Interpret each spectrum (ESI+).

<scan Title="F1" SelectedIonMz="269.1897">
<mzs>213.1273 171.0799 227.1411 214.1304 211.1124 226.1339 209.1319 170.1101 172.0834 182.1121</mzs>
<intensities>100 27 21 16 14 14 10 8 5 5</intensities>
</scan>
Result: Best ion formula, uncertain: C19H25O+. Possibly formed in the source. tR 7.3 min.
Peak assignments: 171.0799: C12H11O+ loss of C7H14; 209.1319: C16H17+ loss of C3H8O; 211.1124: C15H15O+ loss of C4H10; 213.1273: C15H17O+ loss of C4H8; 226.1339: C16H18O+•

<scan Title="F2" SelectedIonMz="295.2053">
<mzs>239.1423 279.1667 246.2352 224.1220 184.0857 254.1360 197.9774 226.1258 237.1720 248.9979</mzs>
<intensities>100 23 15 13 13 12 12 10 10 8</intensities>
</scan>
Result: Likely 4-benzylidene-2,6-ditert-butylcyclohexa-2,5-dien-1-one, CC(C)(C)C1=CC(=Cc2ccccc2)C=C(C(C)(C)C)C1=O (C21H26O, [M+H]+). tR 7.6 min.

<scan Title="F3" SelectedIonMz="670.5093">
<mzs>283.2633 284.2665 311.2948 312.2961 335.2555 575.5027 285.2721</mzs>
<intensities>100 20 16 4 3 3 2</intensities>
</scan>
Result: Best ion formula, uncertain: C34H72NO11+. This spectrum alone may not be enough to confirm it. tR 8.4 min.
Peak assignments: 283.2633: C18H35O2+; 311.2948: C20H39O2+

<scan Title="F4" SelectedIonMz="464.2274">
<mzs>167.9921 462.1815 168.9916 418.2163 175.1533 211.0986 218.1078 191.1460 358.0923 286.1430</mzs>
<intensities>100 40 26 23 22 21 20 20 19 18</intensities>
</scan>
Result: Best ion formula, uncertain: C24H34NO8+. Some main peaks are unassigned, so the spectrum may be mixed. tR 7.6 min.

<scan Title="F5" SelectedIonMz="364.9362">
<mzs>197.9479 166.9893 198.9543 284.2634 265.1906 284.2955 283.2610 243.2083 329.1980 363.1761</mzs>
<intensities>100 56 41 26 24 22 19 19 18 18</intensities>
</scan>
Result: Reads as inorganic or metal-containing ion. A better scan would help confirm this. tR 7.6 min.

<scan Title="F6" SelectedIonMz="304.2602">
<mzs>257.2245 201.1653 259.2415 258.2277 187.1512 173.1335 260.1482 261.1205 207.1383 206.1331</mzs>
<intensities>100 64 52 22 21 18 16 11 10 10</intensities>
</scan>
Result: Ion formula C18H35NNaO+; adduct and structure open. This ion alone may not settle the call. tR 7.8 min.

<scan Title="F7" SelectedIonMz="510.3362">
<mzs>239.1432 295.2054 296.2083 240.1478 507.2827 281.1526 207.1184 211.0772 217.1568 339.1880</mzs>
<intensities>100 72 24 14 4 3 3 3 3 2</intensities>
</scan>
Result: Likely formula C35H40O2 ([M+NH4]+, ion C35H44NO2+). tR 8.1 min.
Peak assignments: 239.1432: C17H19O+; 295.2054: C21H27O+

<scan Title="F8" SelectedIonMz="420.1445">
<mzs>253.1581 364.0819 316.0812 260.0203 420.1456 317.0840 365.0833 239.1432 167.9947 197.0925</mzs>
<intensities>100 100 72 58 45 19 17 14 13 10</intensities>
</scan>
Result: Best ion formula, uncertain: C25H26NOS2+. tR 8.5 min.
Peak assignments: 239.1432: C17H19O+ loss of C8H7NS2; 253.1581: C18H21O+ loss of C7H5NS2; 260.0203: C13H10NOS2+ loss of C12H16; 316.0812: C17H18NOS2+ loss of C8H8; 364.0819: C21H18NOS2+ loss of C4H8; 420.1456: precursor

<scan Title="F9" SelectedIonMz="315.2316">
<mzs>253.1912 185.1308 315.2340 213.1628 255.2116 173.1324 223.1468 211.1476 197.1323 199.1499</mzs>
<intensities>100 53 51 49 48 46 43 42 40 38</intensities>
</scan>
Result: Losses from the precursor: C2H4O2 to 255.2116. tR 8.4 min.

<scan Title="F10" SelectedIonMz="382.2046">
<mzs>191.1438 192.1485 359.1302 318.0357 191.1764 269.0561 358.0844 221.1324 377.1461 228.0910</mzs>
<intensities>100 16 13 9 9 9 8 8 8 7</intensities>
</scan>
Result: Best ion formula, uncertain: C20H32NO4S+. tR 7.1 min.
Peak assignments: 191.1438: C13H19O+ loss of C7H13NO3S; 221.1324: C17H17+ loss of C3H15NO4S

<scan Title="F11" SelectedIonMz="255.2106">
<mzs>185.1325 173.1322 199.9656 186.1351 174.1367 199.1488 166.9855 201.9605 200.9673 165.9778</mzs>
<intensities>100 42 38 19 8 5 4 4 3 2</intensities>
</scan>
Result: Best ion formula, uncertain: C19H27+. Possibly formed in the source. tR 7.2 min.
Peak assignments: 173.1322: C13H17+ loss of C6H10; 185.1325: C14H17+ loss of C5H10; 199.1488: C15H19+ loss of C4H8

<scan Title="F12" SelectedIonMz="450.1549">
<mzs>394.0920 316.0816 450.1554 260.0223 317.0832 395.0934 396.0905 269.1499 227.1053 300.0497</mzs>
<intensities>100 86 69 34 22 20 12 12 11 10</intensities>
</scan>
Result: Best ion formula, uncertain: C26H28NO2S2+. tR 7.6 min.
Peak assignments: 300.0497: C16H14NOS2+ loss of C10H14O; 316.0816: C17H18NOS2+ loss of C9H10O; 394.0920: C22H20NO2S2+ loss of C4H8; 450.1554: precursor

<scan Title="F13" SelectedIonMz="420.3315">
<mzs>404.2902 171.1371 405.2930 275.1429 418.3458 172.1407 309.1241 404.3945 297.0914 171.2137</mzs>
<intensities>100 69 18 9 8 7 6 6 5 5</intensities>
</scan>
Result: Best ion formula, uncertain: C22H46NO6+. A better scan would help confirm this. Some main peaks are unassigned, so the spectrum may be mixed. tR 8.2 min.

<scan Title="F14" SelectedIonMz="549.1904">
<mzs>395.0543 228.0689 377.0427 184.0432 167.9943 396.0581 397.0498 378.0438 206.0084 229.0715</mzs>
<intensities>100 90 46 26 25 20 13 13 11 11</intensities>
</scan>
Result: Best ion formula, uncertain: C27H37N2O4S3+. tR 8.4 min.
Peak assignments: 167.9943: C7H6NS2+; 184.0432: C8H10NO2S+; 206.0084: C10H8NS2+; 228.0689: C10H14NO3S+; 377.0427: C17H17N2O2S3+ loss of C10H20O2; 395.0543: C17H19N2O3S3+ loss of C10H18O

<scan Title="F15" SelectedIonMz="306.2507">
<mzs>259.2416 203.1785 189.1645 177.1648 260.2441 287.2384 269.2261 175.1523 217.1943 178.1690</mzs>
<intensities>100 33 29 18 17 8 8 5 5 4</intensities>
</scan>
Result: Ion formula C20H33O2+; adduct and structure open. The selected precursor is its M+1 isotope peak. tR 8.2 min.

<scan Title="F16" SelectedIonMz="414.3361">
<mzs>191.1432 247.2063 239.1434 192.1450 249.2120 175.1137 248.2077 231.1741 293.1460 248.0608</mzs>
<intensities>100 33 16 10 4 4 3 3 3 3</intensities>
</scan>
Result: Ion formula C27H44NO2+; adduct and structure open. A better scan would help confirm this. tR 8.5 min.
Peak assignments: 191.1432: C13H19O+; 247.2063: C17H27O+ loss of C10H17NO

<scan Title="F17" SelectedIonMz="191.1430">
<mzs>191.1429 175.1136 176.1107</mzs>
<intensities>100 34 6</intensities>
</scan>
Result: Ion formula C13H19O+; adduct and structure open. A better scan would help confirm this. tR 8.4 min.

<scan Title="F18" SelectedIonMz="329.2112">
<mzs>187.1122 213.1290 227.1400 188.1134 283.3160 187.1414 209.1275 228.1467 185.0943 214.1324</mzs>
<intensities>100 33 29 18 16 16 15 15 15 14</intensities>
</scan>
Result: Likely formula C21H28O3 ([M+H]+, ion C21H29O3+). Some main peaks are unassigned, so the spectrum may be mixed. tR 7.3 min.

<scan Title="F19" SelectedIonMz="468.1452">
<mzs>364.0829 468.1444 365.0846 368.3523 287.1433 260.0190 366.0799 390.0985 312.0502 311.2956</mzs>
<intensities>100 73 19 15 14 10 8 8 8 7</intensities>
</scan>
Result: Formula candidates: C23H27NNaO6S+ (score 0.14, explains 80%). tR 8.1 min.

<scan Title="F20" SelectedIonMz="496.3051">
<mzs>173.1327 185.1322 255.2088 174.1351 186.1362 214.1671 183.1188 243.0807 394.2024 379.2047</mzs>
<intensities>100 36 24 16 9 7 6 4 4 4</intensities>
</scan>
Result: Best ion formula, uncertain: C30H42NO5+. tR 8.1 min.
Peak assignments: 173.1327: C13H17+; 185.1322: C14H17+; 243.0807: C18H11O+; 394.2024: C24H28NO4+ loss of C6H14O

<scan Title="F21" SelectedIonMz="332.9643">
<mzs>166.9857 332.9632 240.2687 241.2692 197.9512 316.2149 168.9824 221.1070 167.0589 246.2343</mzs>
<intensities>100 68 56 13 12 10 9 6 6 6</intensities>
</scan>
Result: Reads as inorganic or metal-containing ion. A better scan would help confirm this. tR 7.3 min.

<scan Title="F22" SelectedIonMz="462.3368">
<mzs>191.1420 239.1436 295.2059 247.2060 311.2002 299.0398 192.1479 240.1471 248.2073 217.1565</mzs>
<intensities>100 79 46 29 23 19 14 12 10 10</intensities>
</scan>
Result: Likely formula C31H40O2 ([M+NH4]+, ion C31H44NO2+). tR 8.4 min.
Peak assignments: 191.1420: C13H19O+; 239.1436: C17H19O+; 247.2060: C17H27O+; 295.2059: C21H27O+ loss of C10H17NO; 311.2002: C21H27O2+ loss of C10H17N

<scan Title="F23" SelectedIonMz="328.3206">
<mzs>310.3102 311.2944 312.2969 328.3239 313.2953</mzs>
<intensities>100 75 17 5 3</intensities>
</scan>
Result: Likely formula C20H41NO2 ([M+H]+, ion C20H42NO2+). tR 8.2 min.
Structure candidates for C20H41NO2 [M+H]+, most likely first: 0.30 NAE 18:0, CCCCCCCCCCCCCCCCCC(=O)NCCO; 0.70 not listed
Peak assignments: 310.3102: C20H40NO+ loss of H2O; 311.2944: C20H39O2+ loss of NH3; 328.3239: precursor

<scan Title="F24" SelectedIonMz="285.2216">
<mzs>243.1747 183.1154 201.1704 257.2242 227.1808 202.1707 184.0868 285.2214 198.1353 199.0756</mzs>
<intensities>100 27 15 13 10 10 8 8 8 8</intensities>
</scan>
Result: Best ion formula, uncertain: C20H29O+. tR 7.8 min.
Peak assignments: 243.1747: C17H23O+ loss of C3H6; 285.2214: precursor

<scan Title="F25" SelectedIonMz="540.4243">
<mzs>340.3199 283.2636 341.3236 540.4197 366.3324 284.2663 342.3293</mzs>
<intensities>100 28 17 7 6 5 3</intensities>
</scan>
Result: Likely formula C31H57NO6 ([M+H]+, ion C31H58NO6+). Likely class: Fatty Acyls. tR 7.5 min.
Structure candidates for C31H57NO6 [M+H]+, most likely first: 0.23 CCCCCCCCCCCCCCCC(=O)OCCN1C(C)(C)CC(OC(=O)CCC(=O)O)CC1(C)C (in silico); 0.77 not listed
Peak assignments: 283.2636: C18H35O2+; 340.3199: C21H42NO2+; 540.4197: precursor

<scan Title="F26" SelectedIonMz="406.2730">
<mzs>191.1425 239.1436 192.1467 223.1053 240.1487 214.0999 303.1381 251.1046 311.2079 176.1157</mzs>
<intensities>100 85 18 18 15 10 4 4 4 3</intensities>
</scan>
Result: Best ion formula, uncertain: C27H36NO2+. A better scan would help confirm this. tR 7.4 min.
Peak assignments: 191.1425: C13H19O+; 239.1436: C17H19O+ loss of C10H17NO

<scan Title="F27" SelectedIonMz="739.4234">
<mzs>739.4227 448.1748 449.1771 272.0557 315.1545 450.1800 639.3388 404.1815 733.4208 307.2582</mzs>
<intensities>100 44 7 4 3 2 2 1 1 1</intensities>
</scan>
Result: Best ion formula, uncertain: C37H64NaO13+. This ion alone may not settle the call. tR 7.3 min.

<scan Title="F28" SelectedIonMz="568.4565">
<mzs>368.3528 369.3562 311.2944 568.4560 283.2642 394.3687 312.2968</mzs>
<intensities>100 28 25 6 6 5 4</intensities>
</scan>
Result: Likely formula C33H61NO6 ([M+H]+, ion C33H62NO6+). tR 8.1 min.
Structure candidates for C33H61NO6 [M+H]+, most likely first: 0.21 CCCCCCCCCCCCCCCCCC(=O)OCCN1C(C)(C)CC(OC(=O)CCC(=O)O)CC1(C)C (in silico); 0.79 not listed
Peak assignments: 283.2642: C18H35O2+; 311.2944: C20H39O2+; 368.3528: C23H46NO2+; 394.3687: C25H48NO2+ loss of C8H14O4; 568.4560: precursor

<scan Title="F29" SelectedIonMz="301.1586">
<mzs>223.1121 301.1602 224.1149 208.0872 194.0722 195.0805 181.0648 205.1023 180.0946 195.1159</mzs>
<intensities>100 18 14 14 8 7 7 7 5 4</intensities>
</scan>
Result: Likely formula C22H20O ([M+H]+, ion C22H21O+). tR 8.2 min.
Peak assignments: 181.0648: C13H9O+ loss of C9H12; 195.0805: C14H11O+ loss of C8H10; 195.1159: C15H15+ loss of C7H6O; 208.0872: C15H12O+•; 223.1121: C16H15O+ loss of C6H6; 301.1602: precursor

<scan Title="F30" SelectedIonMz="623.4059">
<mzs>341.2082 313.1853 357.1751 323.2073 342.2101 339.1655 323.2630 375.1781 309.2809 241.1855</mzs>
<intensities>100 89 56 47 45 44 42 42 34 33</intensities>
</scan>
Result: Ion formula C40H56NaO4+; adduct and structure open. A better scan would help confirm this. Some main peaks are unassigned, so the spectrum may be mixed. tR 7.2 min.

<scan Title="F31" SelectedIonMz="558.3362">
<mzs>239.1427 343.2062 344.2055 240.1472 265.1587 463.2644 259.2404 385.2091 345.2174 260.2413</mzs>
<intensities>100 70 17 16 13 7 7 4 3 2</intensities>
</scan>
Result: Best ion formula, uncertain: C39H44NO2+. tR 8.2 min.
Peak assignments: 239.1427: C17H19O+; 265.1587: C19H21O+; 343.2062: C25H27O+; 463.2644: C33H35O2+ loss of C6H9N

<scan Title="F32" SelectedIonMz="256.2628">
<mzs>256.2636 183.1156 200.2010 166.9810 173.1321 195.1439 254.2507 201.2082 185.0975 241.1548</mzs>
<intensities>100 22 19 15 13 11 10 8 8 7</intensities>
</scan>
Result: Best ion formula, uncertain: C16H34NO+. A better scan would help confirm this. tR 7.7 min.

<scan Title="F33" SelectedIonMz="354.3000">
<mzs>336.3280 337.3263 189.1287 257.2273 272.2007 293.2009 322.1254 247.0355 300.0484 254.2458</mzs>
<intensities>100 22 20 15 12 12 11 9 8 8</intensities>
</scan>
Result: Best ion formula, uncertain: C21H40NO3+. Some main peaks are unassigned, so the spectrum may be mixed. tR 7.7 min.

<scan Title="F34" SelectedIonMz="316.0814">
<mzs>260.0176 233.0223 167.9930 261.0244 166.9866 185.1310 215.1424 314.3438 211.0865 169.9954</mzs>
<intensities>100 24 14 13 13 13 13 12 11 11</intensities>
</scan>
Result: Formula candidates: C16H14NO6+ (score 0.11, explains 26%). tR 7.6 min.

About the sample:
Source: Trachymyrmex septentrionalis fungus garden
Instrument: maXis
Study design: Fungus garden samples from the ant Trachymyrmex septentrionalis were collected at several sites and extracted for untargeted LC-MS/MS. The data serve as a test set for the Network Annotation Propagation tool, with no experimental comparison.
Material: fungus garden
Extract: dichloromethane/methanol
Method: C18 reversed phase, ESI, maXis Q-TOF
Dataset: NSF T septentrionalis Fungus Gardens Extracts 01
